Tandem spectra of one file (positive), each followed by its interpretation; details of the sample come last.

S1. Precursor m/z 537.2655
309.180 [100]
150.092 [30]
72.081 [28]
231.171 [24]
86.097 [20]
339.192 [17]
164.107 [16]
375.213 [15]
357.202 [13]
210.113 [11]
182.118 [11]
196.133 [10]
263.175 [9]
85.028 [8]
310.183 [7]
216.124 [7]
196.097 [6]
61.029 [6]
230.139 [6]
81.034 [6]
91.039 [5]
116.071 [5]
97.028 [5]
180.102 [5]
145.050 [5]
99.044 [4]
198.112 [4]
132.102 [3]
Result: Losses from the precursor: C6H10O5 to 375.213, C6H12O6 to 357.202. Tentative formulas, best first: C23H41N2O12+ (score 0.53, explains 97%); C24H45N2O7S2+ (score 0.09, explains 100%). Under C23H41N2O12+: fragments: 375.213 C17H31N2O7+, 357.202 C17H29N2O6+, 339.192 C17H27N2O5+, 309.180 C16H25N2O4+, 263.175 C15H23N2O2+, 231.171 C11H23N2O3+, 230.139 C11H20NO4+, 216.124 C10H18NO4+, 210.113 C11H16NO3+, 196.133 C11H18NO2+, 196.097 C10H14NO3+, 182.118 C10H16NO2+, 180.102 C10H14NO2+, 164.107 C10H14NO+, 150.092 C9H12NO+, 145.050 C6H9O4+, 116.071 C5H10NO2+, 97.028 C5H5O2+, 91.039 C3H7O3+, 86.097 C5H12N+, 85.028 C4H5O2+, 81.034 C5H5O+, 72.081 C4H10N+, 61.029 C2H5O2+. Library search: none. Elutes at 0.8 min.

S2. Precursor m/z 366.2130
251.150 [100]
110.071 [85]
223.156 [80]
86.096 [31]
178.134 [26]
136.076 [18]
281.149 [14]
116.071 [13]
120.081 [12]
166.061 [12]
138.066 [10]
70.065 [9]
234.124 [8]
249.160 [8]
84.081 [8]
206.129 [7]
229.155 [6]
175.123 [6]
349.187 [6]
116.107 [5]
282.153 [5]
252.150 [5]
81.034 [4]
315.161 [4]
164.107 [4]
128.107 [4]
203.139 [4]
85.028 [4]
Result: Ion C17H28N5O4+, likely [M+H]+ of C17H27N5O4; structure open. Elutes at 1.0 min.
Peak assignments: 349.187 C17H25N4O4+ (loss of NH3); 281.149 C14H21N2O4+ (loss of C3H7N3); 252.150 C16H18N3+ (loss of CH10N2O4); 251.150 C12H19N4O2+ (loss of C5H9NO2); 249.160 C14H21N2O2+ (loss of C3H7N3O2); 234.124 C12H16N3O2+ (loss of C5H12N2O2); 229.155 C11H21N2O3+ (loss of C6H7N3O); 223.156 C11H19N4O+ (loss of C6H9NO3); 206.129 C11H16N3O+ (loss of C6H12N2O3); 178.134 C10H16N3+ (loss of C7H12N2O4); 175.123 C11H15N2+ (loss of C6H13N3O4); 166.061 C7H8N3O2+; 164.107 C10H14NO+; 138.066 C6H8N3O+; 136.076 C8H10NO+; 120.081 C8H10N+; 116.107 C6H14NO+; 116.071 C5H10NO2+; 110.071 C5H8N3+; 86.096 C5H12N+; 84.081 C5H10N+; 81.034 C5H5O+; 70.065 C4H8N+
Possible structures for C17H27N5O4 [M+H]+ (probability): CCC(C)C(NC(=O)C(N)Cc1cnc[nH]1)C(=O)N1CCCC1C(=O)O (17%); CC(C)CC(NC(=O)C(N)Cc1cnc[nH]1)C(=O)N1CCCC1C(=O)O (16%); something else (67%)

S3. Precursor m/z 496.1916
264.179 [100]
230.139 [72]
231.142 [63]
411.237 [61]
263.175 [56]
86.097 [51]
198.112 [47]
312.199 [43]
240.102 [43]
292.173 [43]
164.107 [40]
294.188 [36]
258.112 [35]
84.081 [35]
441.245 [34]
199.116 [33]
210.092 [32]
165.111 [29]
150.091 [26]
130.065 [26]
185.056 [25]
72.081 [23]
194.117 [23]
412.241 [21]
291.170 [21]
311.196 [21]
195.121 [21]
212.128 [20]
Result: Ion C22H30N3O10+, likely [M+H]+ of C22H29N3O10; structure open. Class: Carboxylic acids and derivatives. A better scan would help confirm this. Elutes at 0.6 min.
Peak assignments: 311.196 C16H27N2O4+ (loss of C6H3NO6); 291.170 C16H23N2O3+; 263.175 C15H23N2O2+; 258.112 C15H16NO3+; 240.102 C15H14NO2+; 230.139 C11H20NO4+; 212.128 C11H18NO3+; 210.092 C14H12NO+; 198.112 C10H16NO3+; 194.117 C11H16NO2+; 185.056 C7H9N2O4+; 164.107 C10H14NO+; 150.091 C9H12NO+; 130.065 C9H8N+; 86.097 C5H12N+; 84.081 C5H10N+; 72.081 C4H10N+

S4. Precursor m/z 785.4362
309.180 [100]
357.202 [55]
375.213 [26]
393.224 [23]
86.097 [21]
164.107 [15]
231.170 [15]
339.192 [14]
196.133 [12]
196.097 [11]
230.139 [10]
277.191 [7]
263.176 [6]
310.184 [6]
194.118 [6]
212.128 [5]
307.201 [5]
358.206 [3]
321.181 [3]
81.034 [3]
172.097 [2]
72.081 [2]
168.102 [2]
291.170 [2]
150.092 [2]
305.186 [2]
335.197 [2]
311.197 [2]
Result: By mass alone: 164.107 C10H14NO+, 86.097 C5H12N+. No formula scored well. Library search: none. Elutes at 0.7 min.

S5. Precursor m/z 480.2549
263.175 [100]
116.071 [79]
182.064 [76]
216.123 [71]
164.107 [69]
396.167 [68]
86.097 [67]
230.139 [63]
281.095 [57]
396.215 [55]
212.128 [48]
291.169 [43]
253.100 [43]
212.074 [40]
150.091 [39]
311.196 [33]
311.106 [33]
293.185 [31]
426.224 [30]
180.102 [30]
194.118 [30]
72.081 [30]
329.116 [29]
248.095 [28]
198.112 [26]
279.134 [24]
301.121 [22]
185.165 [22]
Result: Losses from the precursor: 3 H2O to 426.224. By mass alone: 150.091 C9H12NO+, 116.071 C5H10NO2+, 86.097 C5H12N+, 72.081 C4H10N+. No formula scored well. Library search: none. Elutes at 0.5 min.

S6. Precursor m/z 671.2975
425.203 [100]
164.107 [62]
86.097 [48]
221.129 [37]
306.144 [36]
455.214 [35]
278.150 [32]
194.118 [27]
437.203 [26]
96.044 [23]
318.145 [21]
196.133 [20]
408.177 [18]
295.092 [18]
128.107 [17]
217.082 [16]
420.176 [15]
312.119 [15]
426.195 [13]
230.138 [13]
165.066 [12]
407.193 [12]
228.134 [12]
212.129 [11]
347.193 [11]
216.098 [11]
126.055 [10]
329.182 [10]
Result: Losses from the precursor: C12H20O10 to 347.193. By mass alone: 164.107 C10H14NO+, 86.097 C5H12N+. Tentative formulas, best first: C26H47N4O16+ (score 0.14, explains 96%). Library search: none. Elutes at 0.5 min.

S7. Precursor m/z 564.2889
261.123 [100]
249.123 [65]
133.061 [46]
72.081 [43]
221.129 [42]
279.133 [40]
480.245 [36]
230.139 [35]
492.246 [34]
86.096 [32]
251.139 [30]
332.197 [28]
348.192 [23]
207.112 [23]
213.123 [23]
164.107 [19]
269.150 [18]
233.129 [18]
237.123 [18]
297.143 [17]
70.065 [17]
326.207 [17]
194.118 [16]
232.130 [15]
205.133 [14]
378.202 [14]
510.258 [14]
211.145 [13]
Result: Losses from the precursor: 3 H2O to 510.258. By mass alone: 164.107 C10H14NO+, 86.096 C5H12N+, 72.081 C4H10N+, 70.065 C4H8N+. No formula scored well. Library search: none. Elutes at 0.9 min.

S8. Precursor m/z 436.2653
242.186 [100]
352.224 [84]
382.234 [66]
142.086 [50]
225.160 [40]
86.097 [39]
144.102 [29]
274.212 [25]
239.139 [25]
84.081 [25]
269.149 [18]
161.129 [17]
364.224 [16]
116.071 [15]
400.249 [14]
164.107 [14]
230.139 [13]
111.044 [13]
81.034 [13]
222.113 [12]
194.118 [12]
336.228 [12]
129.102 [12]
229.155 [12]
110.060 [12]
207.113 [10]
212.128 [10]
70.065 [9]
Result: Losses from the precursor: 3 H2O to 382.234, C6H10O5 to 274.212. By mass alone: 164.107 C10H14NO+, 161.129 C7H17N2O2+, 144.102 C7H14NO2+, 142.086 C7H12NO2+, 116.071 C5H10NO2+, 110.060 C6H8NO+, 86.097 C5H12N+, 84.081 C5H10N+, 81.034 C5H5O+, 70.065 C4H8N+. Tentative formulas, best first: C19H38N3O8+ (score 0.35, explains 92%). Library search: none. Elutes at 0.6 min.

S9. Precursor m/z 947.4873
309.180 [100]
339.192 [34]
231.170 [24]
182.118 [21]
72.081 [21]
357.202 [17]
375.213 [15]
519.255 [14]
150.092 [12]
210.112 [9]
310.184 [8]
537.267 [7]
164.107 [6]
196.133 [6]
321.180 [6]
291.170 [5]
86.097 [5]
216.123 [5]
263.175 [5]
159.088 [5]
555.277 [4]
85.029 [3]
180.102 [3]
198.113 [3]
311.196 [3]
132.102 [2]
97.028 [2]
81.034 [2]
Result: Best ion formula, uncertain: C42H71N6O18+. Another ion of the same compound would help confirm this. Elutes at 0.8 min.
Peak assignments: 321.180 C17H25N2O4+; 309.180 C16H25N2O4+; 291.170 C16H23N2O3+; 263.175 C15H23N2O2+; 231.170 C11H23N2O3+; 216.123 C10H18NO4+; 210.112 C11H16NO3+; 196.133 C11H18NO2+; 182.118 C10H16NO2+; 164.107 C10H14NO+; 159.088 C5H11N4O2+; 150.092 C9H12NO+; 86.097 C5H12N+; 72.081 C4H10N+

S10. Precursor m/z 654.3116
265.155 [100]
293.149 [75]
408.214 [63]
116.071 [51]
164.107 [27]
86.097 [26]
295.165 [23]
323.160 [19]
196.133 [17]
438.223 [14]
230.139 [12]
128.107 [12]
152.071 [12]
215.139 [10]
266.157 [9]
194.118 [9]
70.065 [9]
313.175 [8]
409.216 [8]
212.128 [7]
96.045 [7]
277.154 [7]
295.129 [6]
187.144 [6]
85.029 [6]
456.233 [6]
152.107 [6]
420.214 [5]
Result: By mass alone: 164.107 C10H14NO+, 152.107 C9H14NO+, 152.071 C8H10NO2+, 116.071 C5H10NO2+, 96.045 C5H6NO+, 86.097 C5H12N+, 85.029 C4H5O2+, 70.065 C4H8N+. No formula scored well. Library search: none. Elutes at 0.7 min.

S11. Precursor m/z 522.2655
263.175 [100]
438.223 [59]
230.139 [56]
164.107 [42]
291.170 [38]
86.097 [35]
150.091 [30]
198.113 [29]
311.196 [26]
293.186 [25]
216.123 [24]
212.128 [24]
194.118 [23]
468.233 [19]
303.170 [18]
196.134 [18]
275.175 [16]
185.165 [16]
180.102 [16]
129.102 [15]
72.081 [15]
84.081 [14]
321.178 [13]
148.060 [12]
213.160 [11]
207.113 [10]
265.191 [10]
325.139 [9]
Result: Losses from the precursor: 3 H2O to 468.233. By mass alone: 164.107 C10H14NO+, 150.091 C9H12NO+, 86.097 C5H12N+, 84.081 C5H10N+, 72.081 C4H10N+. No formula scored well. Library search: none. Elutes at 0.5 min.

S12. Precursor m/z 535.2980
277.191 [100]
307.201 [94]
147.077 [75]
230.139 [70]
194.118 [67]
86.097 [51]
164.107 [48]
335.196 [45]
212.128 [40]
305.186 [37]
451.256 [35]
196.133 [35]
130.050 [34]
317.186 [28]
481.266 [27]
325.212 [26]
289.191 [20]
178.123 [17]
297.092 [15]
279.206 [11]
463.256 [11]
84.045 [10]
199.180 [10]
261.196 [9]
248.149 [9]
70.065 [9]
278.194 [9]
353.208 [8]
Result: Losses from the precursor: 3 H2O to 481.266. By mass alone: 164.107 C10H14NO+, 147.077 C5H11N2O3+, 130.050 C5H8NO3+, 86.097 C5H12N+, 84.045 C4H6NO+, 70.065 C4H8N+. No formula scored well. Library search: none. Elutes at 0.6 min.

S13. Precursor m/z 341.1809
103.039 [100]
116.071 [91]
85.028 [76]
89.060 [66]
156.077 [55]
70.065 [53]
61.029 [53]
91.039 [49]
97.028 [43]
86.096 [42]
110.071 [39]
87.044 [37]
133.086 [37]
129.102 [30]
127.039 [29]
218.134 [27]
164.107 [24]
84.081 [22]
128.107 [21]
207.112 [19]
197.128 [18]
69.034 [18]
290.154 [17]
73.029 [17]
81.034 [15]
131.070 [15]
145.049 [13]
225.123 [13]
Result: By mass alone: 116.071 C5H10NO2+, 110.071 C5H8N3+, 103.039 C4H7O3+, 91.039 C3H7O3+, 89.060 C4H9O2+, 87.044 C4H7O2+, 86.096 C5H12N+, 85.028 C4H5O2+, 84.081 C5H10N+, 81.034 C5H5O+, 73.029 C3H5O2+, 70.065 C4H8N+, 69.034 C4H5O+, 61.029 C2H5O2+. Tentative formulas, best first: C15H25N4O5+ (score 0.14, explains 96%). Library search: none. Elutes at 0.9 min.

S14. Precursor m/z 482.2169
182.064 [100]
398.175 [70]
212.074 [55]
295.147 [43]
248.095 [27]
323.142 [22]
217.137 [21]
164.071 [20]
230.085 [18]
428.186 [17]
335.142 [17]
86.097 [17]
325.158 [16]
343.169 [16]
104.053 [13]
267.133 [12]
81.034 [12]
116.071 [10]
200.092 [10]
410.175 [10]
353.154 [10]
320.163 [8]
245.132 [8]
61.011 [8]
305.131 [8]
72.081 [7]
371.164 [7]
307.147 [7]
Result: Losses from the precursor: 3 H2O to 428.186. By mass alone: 116.071 C5H10NO2+, 86.097 C5H12N+, 81.034 C5H5O+, 72.081 C4H10N+. Tentative formulas, best first: C19H36N3O9S+ (score 0.08, explains 93%). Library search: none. Elutes at 0.8 min.

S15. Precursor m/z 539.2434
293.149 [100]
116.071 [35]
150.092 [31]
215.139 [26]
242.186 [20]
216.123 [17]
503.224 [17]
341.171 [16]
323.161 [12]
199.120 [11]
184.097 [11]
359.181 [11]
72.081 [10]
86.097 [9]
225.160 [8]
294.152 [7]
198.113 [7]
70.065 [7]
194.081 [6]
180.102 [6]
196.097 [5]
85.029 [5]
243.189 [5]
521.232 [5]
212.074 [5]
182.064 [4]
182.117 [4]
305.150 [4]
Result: Ion C22H39N2O13+, likely [M+H]+ of C22H38N2O13; structure open. Elutes at 0.6 min.
Peak assignments: 521.232 C22H37N2O12+ (loss of H2O); 503.224 C22H35N2O11+ (loss of 2 H2O); 359.181 C16H27N2O7+ (loss of C6H12O6); 341.171 C16H25N2O6+ (loss of C6H14O7); 293.149 C15H21N2O4+; 225.160 C12H21N2O2+; 216.123 C10H18NO4+; 215.139 C10H19N2O3+; 198.113 C10H16NO3+; 196.097 C10H14NO3+; 194.081 C10H12NO3+; 184.097 C9H14NO3+; 182.117 C10H16NO2+; 180.102 C10H14NO2+; 150.092 C9H12NO+; 116.071 C5H10NO2+; 86.097 C5H12N+; 85.029 C4H5O2+; 72.081 C4H10N+; 70.065 C4H8N+

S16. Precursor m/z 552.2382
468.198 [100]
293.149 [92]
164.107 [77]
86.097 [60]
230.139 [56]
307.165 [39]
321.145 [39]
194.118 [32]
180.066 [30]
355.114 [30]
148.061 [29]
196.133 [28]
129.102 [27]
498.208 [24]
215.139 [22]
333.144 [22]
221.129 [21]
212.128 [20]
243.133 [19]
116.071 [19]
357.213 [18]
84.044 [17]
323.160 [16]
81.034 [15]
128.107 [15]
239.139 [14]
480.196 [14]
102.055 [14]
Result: Ion C22H38N3O13+, likely [M+H]+ of C22H37N3O13; structure open. Elutes at 0.5 min.
Peak assignments: 498.208 C22H32N3O10+ (loss of 3 H2O); 480.196 C22H30N3O9+ (loss of H8O4); 468.198 C21H30N3O9+ (loss of CH8O4); 357.213 C15H33O9+ (loss of C7H5N3O4); 323.160 C16H23N2O5+; 307.165 C16H23N2O4+; 293.149 C15H21N2O4+; 243.133 C11H19N2O4+; 239.139 C12H19N2O3+; 230.139 C11H20NO4+; 221.129 C12H17N2O2+; 215.139 C10H19N2O3+; 212.128 C11H18NO3+; 196.133 C11H18NO2+; 194.118 C11H16NO2+; 180.066 C9H10NO3+; 164.107 C10H14NO+; 148.061 C5H10NO4+; 129.102 C6H13N2O+; 128.107 C7H14NO+; 116.071 C5H10NO2+; 102.055 C4H8NO2+; 86.097 C5H12N+; 84.044 C4H6NO+; 81.034 C5H5O+

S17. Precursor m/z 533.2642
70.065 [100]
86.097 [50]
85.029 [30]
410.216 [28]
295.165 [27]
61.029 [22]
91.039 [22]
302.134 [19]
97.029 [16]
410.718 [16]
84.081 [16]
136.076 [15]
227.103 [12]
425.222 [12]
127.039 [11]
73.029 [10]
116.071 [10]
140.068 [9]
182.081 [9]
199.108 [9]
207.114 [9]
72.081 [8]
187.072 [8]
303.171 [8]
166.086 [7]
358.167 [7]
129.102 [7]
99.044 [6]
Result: By mass alone: 116.071 C5H10NO2+, 99.044 C5H7O2+, 97.029 C5H5O2+, 91.039 C3H7O3+, 86.097 C5H12N+, 85.029 C4H5O2+, 84.081 C5H10N+, 73.029 C3H5O2+, 72.081 C4H10N+, 70.065 C4H8N+, 61.029 C2H5O2+. No formula scored well. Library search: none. Elutes at 0.8 min.

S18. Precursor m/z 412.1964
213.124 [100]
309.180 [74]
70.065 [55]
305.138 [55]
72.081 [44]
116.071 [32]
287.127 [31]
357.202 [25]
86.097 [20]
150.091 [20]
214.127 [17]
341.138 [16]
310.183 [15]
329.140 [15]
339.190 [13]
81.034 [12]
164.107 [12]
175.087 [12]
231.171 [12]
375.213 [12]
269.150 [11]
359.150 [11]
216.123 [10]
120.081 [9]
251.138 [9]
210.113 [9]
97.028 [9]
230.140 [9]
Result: By mass alone: 164.107 C10H14NO+, 150.091 C9H12NO+, 120.081 C8H10N+, 116.071 C5H10NO2+, 86.097 C5H12N+, 81.034 C5H5O+, 72.081 C4H10N+, 70.065 C4H8N+. No formula scored well. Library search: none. Elutes at 0.8 min.

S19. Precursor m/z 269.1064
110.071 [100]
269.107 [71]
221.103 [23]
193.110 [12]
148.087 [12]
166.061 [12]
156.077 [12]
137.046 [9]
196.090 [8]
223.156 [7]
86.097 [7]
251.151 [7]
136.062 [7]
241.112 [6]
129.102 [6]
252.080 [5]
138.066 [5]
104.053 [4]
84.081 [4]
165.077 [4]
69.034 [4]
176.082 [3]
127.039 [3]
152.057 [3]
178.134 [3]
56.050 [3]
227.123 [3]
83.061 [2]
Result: Best ion formula, uncertain: C11H17N4O2S+. Class: Carboxylic acids and derivatives. Elutes at 0.4 min.
Peak assignments: 269.107 C11H17N4O2S+ (precursor); 252.080 C11H14N3O2S+ (loss of NH3); 241.112 C10H17N4OS+ (loss of CO); 221.103 C10H13N4O2+ (loss of CH4S); 196.090 C9H14N3S+ (loss of C2H3NO2); 166.061 C7H8N3O2+ (loss of C4H9NS); 165.077 C7H9N4O+ (loss of C4H8OS); 156.077 C6H10N3O2+ (loss of C5H7NS); 148.087 C8H10N3+ (loss of C3H7NO2S); 138.066 C6H8N3O+ (loss of C5H9NOS); 137.046 C5H5N4O+ (loss of C6H12OS); 129.102 C6H13N2O+ (loss of C5H4N2OS); 110.071 C5H8N3+ (loss of C6H9NO2S); 104.053 C4H10NS+ (loss of C7H7N3O2); 86.097 C5H12N+ (loss of C6H5N3O2S); 84.081 C5H10N+ (loss of C6H7N3O2S)

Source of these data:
Organism: Homo sapiens
Acquired on: Q Exactive
Study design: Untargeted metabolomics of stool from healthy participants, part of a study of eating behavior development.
Clinical group: healthy
Method: C18 RP-UHPLC, Q Exactive, positive mode
Material: stool
Extract: ethanol-water (9:1)
Data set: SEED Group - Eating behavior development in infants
